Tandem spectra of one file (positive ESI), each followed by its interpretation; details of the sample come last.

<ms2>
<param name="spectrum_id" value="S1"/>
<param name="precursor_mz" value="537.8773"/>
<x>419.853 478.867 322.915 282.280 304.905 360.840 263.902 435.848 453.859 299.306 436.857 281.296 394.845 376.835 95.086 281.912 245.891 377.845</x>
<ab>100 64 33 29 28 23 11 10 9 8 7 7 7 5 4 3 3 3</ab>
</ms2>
Reads as inorganic or metal-containing ion. Eluted at 76.3 min.

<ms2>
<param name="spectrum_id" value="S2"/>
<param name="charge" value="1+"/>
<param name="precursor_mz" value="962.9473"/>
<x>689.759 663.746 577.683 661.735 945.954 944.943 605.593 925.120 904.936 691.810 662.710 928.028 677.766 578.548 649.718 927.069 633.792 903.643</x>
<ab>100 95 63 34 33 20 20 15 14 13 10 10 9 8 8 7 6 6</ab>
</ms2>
Ion formula probably C62H124NO5+. This scan alone may not settle the call. Eluted at 75.1 min.

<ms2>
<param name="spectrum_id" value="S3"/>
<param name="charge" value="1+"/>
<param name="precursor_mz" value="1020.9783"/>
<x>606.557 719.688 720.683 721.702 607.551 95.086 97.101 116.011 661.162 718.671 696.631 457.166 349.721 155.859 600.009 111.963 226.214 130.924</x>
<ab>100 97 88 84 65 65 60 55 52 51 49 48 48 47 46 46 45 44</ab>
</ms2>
The ion is C65H128NO6+. What was isolated is the M+2 isotope of that ion. Eluted at 74.9 min.

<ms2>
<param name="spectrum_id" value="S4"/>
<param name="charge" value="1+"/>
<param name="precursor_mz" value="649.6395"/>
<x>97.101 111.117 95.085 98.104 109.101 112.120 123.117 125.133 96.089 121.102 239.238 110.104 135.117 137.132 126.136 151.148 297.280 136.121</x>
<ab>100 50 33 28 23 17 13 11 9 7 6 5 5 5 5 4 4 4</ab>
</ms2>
Ranked ion formulas (unconfirmed): C45H81N2+, score 0.13. Fragments with one fitting formula: 125.133 C9H17+, 123.117 C9H15+, 121.102 C9H13+, 111.117 C8H15+, 109.101 C8H13+, 97.101 C7H13+, 95.085 C7H11+. Eluted at 74.1 min.

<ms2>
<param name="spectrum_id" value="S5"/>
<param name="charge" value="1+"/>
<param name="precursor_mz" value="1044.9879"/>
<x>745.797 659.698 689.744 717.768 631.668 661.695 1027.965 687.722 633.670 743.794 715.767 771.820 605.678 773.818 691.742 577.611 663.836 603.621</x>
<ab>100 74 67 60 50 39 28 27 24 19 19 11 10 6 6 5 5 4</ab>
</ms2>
Ion formula probably C67H130NO6+. Eluted at 74.7 min.

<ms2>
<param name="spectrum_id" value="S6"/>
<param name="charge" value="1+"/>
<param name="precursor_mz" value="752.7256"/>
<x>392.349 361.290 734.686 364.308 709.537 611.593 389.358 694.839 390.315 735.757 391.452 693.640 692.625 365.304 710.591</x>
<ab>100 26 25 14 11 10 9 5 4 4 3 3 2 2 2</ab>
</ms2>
Ion formula probably C51H94NO2+. Eluted at 75.7 min.

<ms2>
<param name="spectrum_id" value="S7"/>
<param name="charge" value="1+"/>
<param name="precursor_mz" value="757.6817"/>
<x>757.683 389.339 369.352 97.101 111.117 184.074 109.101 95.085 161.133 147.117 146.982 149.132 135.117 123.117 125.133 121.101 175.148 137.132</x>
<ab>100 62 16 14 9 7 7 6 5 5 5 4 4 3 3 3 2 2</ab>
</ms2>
Likely the lipid CE 24:1 (C51H90O2, [M+Na]+). Eluted at 75.7 min.
Peaks:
- 757.683 = C51H90NaO2+ (precursor)
- 389.339 = C24H46NaO2+
- 369.352 = C27H45+
- 161.133 = C12H17+
- 149.132 = C11H17+
- 147.117 = C11H15+
- 135.117 = C10H15+
- 125.133 = C9H17+
- 123.117 = C9H15+
- 121.101 = C9H13+
- 111.117 = C8H15+
- 109.101 = C8H13+
- 97.101 = C7H13+
- 95.085 = C7H11+

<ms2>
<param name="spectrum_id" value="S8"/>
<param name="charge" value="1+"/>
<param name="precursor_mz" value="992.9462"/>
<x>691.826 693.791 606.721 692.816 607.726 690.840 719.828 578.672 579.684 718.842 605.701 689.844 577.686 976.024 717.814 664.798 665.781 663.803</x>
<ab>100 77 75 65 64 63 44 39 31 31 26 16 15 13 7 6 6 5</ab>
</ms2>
Ion formula probably C63H124NO6+. What was isolated is the M+2 isotope of that ion. Eluted at 74.3 min.

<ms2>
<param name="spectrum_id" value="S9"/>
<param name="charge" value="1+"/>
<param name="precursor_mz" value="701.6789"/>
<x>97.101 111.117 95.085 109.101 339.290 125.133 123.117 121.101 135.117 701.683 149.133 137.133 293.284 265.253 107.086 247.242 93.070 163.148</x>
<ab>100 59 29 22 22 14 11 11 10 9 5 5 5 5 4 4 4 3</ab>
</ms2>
Ranked ion formulas (unconfirmed): C47H89O3+, score 0.89. Top candidate: [M+H]+ of C47H88O3. Assuming C47H89O3+: peaks explained: 339.290 C21H39O3+, 293.284 C20H37O+, 265.253 C18H33O+, 247.242 C18H31+, 149.133 C11H17+, 137.133 C10H17+, 135.117 C10H15+, 125.133 C9H17+, 123.117 C9H15+, 121.101 C9H13+, 111.117 C8H15+, 109.101 C8H13+, 107.086 C8H11+, 97.101 C7H13+, 95.085 C7H11+. Eluted at 74.6 min.

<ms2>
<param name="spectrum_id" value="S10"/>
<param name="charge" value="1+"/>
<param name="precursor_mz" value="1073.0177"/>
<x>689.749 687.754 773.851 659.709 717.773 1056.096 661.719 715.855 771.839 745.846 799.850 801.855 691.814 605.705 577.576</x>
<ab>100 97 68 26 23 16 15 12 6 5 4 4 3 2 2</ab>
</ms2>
Ion formula probably C69H134NO6+. Eluted at 75.3 min.

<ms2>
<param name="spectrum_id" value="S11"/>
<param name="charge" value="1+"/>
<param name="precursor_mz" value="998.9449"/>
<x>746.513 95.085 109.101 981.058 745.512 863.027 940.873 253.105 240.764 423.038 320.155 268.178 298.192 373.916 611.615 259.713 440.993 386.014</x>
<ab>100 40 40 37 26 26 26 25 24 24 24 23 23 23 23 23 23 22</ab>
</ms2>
Ion formula probably C65H124NO5+. Eluted at 74.4 min.

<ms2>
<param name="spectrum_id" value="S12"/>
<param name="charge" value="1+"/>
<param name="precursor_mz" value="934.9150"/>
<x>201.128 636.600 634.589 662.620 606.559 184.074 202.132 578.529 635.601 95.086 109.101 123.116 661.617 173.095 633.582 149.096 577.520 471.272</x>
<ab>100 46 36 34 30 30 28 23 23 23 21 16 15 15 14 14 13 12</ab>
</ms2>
Ion formula probably C60H120NO5+. Eluted at 74.3 min.
Peaks:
- 635.601 = C41H79O4+
- 201.128 = C14H17O+
- 184.074 = C9H12O4+•
- 173.095 = C12H13O+
- 149.096 = C10H13O+
- 123.116 = C9H15+
- 109.101 = C8H13+
- 95.086 = C7H11+

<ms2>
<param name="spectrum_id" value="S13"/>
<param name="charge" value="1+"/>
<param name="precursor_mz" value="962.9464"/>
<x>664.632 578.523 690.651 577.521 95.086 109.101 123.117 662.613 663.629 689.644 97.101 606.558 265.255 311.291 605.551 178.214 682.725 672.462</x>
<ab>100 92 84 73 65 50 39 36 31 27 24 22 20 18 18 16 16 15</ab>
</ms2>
Ion formula probably C62H124NO5+. This scan alone may not settle the call. Eluted at 75.0 min.

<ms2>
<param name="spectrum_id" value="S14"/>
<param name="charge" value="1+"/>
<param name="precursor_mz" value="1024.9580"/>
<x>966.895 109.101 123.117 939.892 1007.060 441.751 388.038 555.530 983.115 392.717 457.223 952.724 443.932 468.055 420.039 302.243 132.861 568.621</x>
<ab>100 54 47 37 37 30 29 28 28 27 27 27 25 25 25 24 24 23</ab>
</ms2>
Ion formula probably C67H126NO5+. This scan alone may not settle the call. Eluted at 74.4 min.

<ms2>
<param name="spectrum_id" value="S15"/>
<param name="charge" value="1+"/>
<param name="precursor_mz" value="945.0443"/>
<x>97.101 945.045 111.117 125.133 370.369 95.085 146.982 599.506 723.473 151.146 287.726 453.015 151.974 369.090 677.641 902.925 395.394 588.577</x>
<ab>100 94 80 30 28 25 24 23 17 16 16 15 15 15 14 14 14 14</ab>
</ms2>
Fragments with one fitting formula: 125.133 C9H17+, 111.117 C8H15+, 97.101 C7H13+, 95.085 C7H11+. Eluted at 75.2 min.

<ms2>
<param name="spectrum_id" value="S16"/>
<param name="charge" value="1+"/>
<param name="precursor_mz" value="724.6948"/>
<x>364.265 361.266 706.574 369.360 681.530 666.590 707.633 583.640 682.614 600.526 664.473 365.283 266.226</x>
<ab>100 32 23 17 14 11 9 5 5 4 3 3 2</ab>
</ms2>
Ion formula probably C49H90NO2+. Eluted at 74.8 min.

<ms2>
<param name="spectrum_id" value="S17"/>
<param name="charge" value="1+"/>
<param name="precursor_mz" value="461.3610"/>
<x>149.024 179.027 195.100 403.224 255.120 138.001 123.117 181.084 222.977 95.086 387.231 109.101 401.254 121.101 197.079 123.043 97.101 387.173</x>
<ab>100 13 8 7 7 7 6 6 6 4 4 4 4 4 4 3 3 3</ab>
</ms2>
Ion formula probably C29H49O4+. Eluted at 76.2 min.
Peaks:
- 149.024 = C8H5O3+
- 123.117 = C9H15+
- 95.086 = C7H11+
Possible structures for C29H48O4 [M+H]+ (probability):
- 1-O-decyl 2-O-undecyl benzene-1,2-dicarboxylate, CCCCCCCCCCCOC(=O)c1ccccc1C(=O)OCCCCCCCCCC (0.11)
- 2-henicosoxycarbonylbenzoic acid, CCCCCCCCCCCCCCCCCCCCCOC(=O)c1ccccc1C(=O)O (0.04)
- not listed (0.85)

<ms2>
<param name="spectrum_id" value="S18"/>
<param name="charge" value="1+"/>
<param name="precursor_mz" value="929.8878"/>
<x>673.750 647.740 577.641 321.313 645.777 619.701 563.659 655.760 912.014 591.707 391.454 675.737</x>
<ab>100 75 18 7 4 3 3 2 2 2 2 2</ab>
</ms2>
Ion formula probably C61H117O5+. Another ion of the same compound would help confirm this. Some main peaks are unassigned, so the spectrum may be mixed. Eluted at 74.0 min.

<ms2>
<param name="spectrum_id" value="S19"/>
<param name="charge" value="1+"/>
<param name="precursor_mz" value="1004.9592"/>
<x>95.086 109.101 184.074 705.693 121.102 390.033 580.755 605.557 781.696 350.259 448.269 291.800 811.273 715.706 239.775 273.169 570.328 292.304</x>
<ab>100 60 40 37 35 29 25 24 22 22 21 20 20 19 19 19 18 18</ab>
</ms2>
Fragments with one fitting formula: 121.102 C9H13+, 109.101 C8H13+, 95.086 C7H11+. Eluted at 74.5 min.

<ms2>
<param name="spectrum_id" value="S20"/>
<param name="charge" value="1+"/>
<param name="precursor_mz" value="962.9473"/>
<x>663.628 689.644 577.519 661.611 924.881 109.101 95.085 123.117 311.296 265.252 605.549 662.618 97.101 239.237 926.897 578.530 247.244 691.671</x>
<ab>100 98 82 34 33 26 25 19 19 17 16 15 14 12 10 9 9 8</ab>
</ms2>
Ion formula probably C62H124NO5+. This scan alone may not settle the call. Eluted at 75.1 min.

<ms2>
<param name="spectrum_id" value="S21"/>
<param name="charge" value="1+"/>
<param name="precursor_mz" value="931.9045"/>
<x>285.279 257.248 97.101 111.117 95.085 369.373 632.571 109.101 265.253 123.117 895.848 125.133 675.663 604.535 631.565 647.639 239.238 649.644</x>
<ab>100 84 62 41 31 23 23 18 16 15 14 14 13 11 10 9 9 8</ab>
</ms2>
Ion formula probably C61H119O5+. Eluted at 74.7 min.
Peaks:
- 369.373 = C24H49O2+
- 285.279 = C18H37O2+
- 265.253 = C18H33O+
- 257.248 = C16H33O2+
- 239.238 = C16H31O+
- 125.133 = C9H17+
- 123.117 = C9H15+
- 111.117 = C8H15+
- 109.101 = C8H13+
- 97.101 = C7H13+
- 95.085 = C7H11+

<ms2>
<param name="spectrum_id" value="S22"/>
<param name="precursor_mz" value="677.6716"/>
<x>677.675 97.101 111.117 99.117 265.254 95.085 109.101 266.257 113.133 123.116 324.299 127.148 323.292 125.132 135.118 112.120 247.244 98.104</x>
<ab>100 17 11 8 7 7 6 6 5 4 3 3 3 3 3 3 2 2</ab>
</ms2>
Ranked ion formulas (unconfirmed): C47H85N2+, score 0.11. Fragments with one fitting formula: 127.148 C9H19+, 125.132 C9H17+, 123.116 C9H15+, 113.133 C8H17+, 111.117 C8H15+, 109.101 C8H13+, 99.117 C7H15+, 97.101 C7H13+, 95.085 C7H11+. Eluted at 74.8 min.

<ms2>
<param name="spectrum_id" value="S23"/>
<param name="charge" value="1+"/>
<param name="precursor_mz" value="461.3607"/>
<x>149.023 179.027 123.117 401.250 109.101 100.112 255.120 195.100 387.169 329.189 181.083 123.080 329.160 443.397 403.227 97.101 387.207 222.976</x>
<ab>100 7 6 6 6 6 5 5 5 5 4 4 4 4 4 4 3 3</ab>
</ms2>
Ion C29H49O4+, likely [M+H]+ of C29H48O4; structure open. Likely class: Benzene and substituted derivatives. This scan alone may not settle the call. Eluted at 75.0 min.
Peaks:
- 149.023 = C8H5O3+
- 123.117 = C9H15+
- 123.080 = C8H11O+
- 109.101 = C8H13+
Possible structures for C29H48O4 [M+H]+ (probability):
- 1-O-decyl 2-O-undecyl benzene-1,2-dicarboxylate, CCCCCCCCCCCOC(=O)c1ccccc1C(=O)OCCCCCCCCCC (0.09)
- 2-henicosoxycarbonylbenzoic acid, CCCCCCCCCCCCCCCCCCCCCOC(=O)c1ccccc1C(=O)O (0.05)
- not listed (0.86)

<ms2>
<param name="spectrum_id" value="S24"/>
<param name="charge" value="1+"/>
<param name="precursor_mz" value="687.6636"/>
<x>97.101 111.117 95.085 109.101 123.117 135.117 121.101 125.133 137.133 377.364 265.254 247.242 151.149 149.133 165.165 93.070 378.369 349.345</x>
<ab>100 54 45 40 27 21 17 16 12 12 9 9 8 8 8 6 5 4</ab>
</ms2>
Ranked ion formulas (unconfirmed): C46H87O3+, score 0.83. Top candidate: [M+H]+ of C46H86O3. Assuming C46H87O3+: main product ions: 265.254 C18H33O+, 247.242 C18H31+, 165.165 C12H21+, 151.149 C11H19+, 149.133 C11H17+, 137.133 C10H17+, 135.117 C10H15+, 125.133 C9H17+, 123.117 C9H15+, 121.101 C9H13+, 111.117 C8H15+, 109.101 C8H13+, 97.101 C7H13+, 95.085 C7H11+, 93.070 C7H9+. Eluted at 74.4 min.

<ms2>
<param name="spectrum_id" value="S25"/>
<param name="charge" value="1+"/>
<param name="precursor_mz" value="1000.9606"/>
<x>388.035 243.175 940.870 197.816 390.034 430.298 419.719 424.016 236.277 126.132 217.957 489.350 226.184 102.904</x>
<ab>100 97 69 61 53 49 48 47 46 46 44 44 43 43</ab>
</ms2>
Ion formula probably C65H126NO5+. This scan alone may not settle the call. Eluted at 74.5 min.

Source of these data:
Organism: Homo sapiens
MS platform: LTQ Orbitrap Velos
Run details: time: 12 hours; method: lipidomics, positive mode; treatment: MERS-CoV delta4b mutant infection; material: Calu-3 2B4 cells
Study: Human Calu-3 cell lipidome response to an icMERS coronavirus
